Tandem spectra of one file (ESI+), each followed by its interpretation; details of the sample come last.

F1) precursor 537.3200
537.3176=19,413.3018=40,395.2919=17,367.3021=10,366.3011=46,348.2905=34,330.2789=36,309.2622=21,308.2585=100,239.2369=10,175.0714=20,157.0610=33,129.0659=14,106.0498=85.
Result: Small ions: 157.0610 C6H9N2O3+, 129.0659 C5H9N2O2+, 106.0498 C3H8NO3+. Tentative formulas, best first: C25H49N2O8S+ 0.13. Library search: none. It comes off at 733 s.

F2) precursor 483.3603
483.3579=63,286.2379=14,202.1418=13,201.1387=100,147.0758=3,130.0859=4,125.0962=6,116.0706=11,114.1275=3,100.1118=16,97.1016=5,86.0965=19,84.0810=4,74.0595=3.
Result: Small ions: 125.0962 C8H13O+, 116.0706 C5H10NO2+, 100.1118 C6H14N+, 97.1016 C7H13+, 86.0965 C5H12N+. Possible markers: 86.0965 (leucine or isoleucine immonium). Tentative formulas, best first: C27H51N2O3S+ 0.41. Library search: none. It comes off at 729 s.

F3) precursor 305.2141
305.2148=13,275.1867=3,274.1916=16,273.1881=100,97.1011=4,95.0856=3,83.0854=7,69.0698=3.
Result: Neutral losses: CH4O to 273.1881. Small ions: 83.0854 C6H11+. Tentative formulas, best first: C16H33O3S+ 0.85. Top candidate: [M+H]+ of C16H32O3S. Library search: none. It comes off at 715 s.

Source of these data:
Organism: Pseudoalteromonas
MS platform: impact II
Preparation in this study: Ethyl acetate extraction of cultures (solid phase extraction C18 for Burkholderia); reverse phase C18 LC-MS on a Bruker impact II, positive electrospray; sulfadimethoxine internal standard.
Extract: fresh (wet) material
Material: bacterial culture from coral isolate
